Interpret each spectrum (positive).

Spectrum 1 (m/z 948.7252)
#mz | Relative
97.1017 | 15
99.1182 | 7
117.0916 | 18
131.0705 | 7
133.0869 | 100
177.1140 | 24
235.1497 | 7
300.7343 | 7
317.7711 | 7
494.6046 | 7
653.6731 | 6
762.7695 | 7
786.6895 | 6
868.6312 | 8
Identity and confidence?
[M+NH4]+ of C48H98O16; a weak lead is CCCCCCCCCCCCCCCCCCOCCOCCOCCOCCOCCOCCOCCOCCOCCOCCOCCOCCOCCOCCOCCO or something close to it. Likely class: Organooxygen compounds. It comes off at 681 s.
Peak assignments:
  235.1497 C18H19+
  177.1140 C8H17O4+
  133.0869 C6H13O3+
  131.0705 C6H11O3+
  117.0916 C6H13O2+
  99.1182 C7H15+
  97.1017 C7H13+
Candidates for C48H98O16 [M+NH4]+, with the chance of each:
  CCCCCCCCCCCCCCCCCCOCCOCCOCCOCCOCCOCCOCCOCCOCCOCCOCCOCCOCCOCCOCCO, p=58%
  not listed, p=42%

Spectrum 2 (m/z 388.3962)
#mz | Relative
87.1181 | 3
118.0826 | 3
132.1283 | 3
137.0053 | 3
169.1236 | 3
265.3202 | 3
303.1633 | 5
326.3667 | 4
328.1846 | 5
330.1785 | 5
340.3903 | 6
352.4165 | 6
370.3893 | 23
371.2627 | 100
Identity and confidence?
Ion formula probably C27H50N+. Some main peaks are unassigned, so the spectrum may be mixed. It comes off at 685 s.

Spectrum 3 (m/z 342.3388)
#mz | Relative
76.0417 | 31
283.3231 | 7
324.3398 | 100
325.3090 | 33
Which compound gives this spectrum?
Composition C21H44NO2+; not identified further. This scan alone may not settle the call. Some main peaks are unassigned, so the spectrum may be mixed. It comes off at 686 s.

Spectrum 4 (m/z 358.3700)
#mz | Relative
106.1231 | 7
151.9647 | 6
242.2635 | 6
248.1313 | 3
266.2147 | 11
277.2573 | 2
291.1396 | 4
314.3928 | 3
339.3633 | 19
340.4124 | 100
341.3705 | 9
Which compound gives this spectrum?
Ion formula probably C22H48NO2+. Some main peaks are unassigned, so the spectrum may be mixed. It comes off at 687 s.

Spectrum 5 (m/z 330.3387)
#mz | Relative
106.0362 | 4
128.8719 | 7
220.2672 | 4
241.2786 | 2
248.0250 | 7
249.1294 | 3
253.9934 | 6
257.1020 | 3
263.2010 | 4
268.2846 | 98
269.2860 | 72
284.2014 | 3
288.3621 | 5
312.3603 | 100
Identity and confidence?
Ion formula probably C20H44NO2+. Some main peaks are unassigned, so the spectrum may be mixed. It comes off at 690 s.

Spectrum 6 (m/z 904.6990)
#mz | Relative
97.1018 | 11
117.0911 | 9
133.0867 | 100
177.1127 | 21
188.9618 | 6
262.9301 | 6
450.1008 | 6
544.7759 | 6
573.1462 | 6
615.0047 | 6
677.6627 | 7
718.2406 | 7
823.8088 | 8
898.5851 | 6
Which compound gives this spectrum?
[M+NH4]+ of C46H94O15; a weak lead is CCCCCCCCCCCCCCCCCCOCCOCCOCCOCCOCCOCCOCCOCCOCCOCCOCCOCCOCCOCCO or something close to it. This scan alone may not settle the call. It comes off at 691 s.
Peak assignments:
  177.1127 C8H17O4+
  133.0867 C6H13O3+
  117.0911 C6H13O2+
  97.1018 C7H13+
Candidates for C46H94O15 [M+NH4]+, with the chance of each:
  CCCCCCCCCCCCCCCCCCOCCOCCOCCOCCOCCOCCOCCOCCOCCOCCOCCOCCOCCOCCO, p=55%
  not listed, p=45%

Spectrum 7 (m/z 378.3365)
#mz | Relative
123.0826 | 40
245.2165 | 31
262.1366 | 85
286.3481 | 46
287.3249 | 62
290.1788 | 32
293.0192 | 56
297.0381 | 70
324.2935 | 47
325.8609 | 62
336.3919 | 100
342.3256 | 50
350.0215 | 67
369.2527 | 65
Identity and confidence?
Ion formula probably C22H45NNaO2+. This ion alone may not settle the call. Some main peaks are unassigned, so the spectrum may be mixed. It comes off at 692 s.

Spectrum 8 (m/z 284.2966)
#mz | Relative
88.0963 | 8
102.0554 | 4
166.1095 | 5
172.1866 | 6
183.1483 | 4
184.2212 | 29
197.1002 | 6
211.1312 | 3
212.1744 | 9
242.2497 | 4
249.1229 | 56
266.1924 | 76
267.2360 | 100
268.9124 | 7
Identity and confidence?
Ion formula probably C18H38NO+. This scan alone may not settle the call. Some main peaks are unassigned, so the spectrum may be mixed. It comes off at 695 s.

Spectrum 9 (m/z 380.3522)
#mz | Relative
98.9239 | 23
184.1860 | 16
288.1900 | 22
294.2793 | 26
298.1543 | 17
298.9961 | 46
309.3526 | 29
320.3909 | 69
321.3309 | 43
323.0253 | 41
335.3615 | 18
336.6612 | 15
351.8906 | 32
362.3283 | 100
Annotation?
Ion formula probably C22H47NNaO2+. This ion alone may not settle the call. Some main peaks are unassigned, so the spectrum may be mixed. It comes off at 696 s.

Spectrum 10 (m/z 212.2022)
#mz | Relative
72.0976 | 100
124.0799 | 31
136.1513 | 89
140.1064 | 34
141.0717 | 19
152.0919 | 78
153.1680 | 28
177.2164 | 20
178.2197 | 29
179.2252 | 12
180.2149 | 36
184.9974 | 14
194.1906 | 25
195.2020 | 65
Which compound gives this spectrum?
Ion formula probably C13H26NO+. This scan alone may not settle the call. Some main peaks are unassigned, so the spectrum may be mixed. It comes off at 696 s.

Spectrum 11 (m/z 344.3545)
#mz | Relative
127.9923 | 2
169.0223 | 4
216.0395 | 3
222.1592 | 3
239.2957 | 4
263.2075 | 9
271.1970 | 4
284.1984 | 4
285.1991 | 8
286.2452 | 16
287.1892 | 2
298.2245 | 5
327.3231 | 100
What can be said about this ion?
Composition C21H46NO2+; not identified further. This scan alone may not settle the call. It comes off at 698 s.

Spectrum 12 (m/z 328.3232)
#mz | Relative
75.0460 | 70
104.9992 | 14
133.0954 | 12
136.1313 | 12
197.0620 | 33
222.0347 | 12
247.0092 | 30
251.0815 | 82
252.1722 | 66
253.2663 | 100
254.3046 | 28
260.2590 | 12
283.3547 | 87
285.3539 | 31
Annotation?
Ion formula probably C20H42NO2+. Some main peaks are unassigned, so the spectrum may be mixed. It comes off at 699 s.

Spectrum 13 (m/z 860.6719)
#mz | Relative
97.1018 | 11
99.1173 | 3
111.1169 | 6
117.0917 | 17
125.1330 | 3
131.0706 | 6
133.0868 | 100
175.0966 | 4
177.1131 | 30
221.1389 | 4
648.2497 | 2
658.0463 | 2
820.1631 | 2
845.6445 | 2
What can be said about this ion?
[M+NH4]+ of C44H90O14; a weak lead is CCCCCCCCCCCCCCCCCCOCCOCCOCCOCCOCCOCCOCCOCCOCCOCCOCCOCCOCCO or something close to it. Likely class: Organooxygen compounds. It comes off at 700 s.
Peak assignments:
  177.1131 C8H17O4+
  175.0966 C8H15O4+
  133.0868 C6H13O3+
  131.0706 C6H11O3+
  117.0917 C6H13O2+
  111.1169 C8H15+
  97.1018 C7H13+
Candidates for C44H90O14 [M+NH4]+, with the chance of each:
  CCCCCCCCCCCCCCCCCCOCCOCCOCCOCCOCCOCCOCCOCCOCCOCCOCCOCCOCCO, p=54%
  not listed, p=46%

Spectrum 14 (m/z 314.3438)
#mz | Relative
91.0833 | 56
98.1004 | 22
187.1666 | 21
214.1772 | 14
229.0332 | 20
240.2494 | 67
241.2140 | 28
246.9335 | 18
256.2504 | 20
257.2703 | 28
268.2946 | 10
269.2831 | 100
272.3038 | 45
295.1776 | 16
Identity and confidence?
Ion formula probably C20H44NO+. This scan alone may not settle the call. Some main peaks are unassigned, so the spectrum may be mixed. It comes off at 702 s.

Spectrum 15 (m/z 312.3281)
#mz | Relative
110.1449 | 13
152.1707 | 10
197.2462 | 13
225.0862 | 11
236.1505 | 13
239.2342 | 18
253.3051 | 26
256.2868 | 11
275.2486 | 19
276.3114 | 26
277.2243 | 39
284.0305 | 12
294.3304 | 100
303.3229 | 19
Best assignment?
Ion formula probably C20H42NO+. This scan alone may not settle the call. Some main peaks are unassigned, so the spectrum may be mixed. It comes off at 706 s.

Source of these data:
Species: Homo sapiens
MS platform: LTQ Orbitrap Velos
Study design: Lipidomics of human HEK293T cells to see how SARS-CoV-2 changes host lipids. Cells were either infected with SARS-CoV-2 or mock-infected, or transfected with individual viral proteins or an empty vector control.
Material: cells
Time: 48 h
Strain: HEK293T
Treatment: viral protein E plasmid
Data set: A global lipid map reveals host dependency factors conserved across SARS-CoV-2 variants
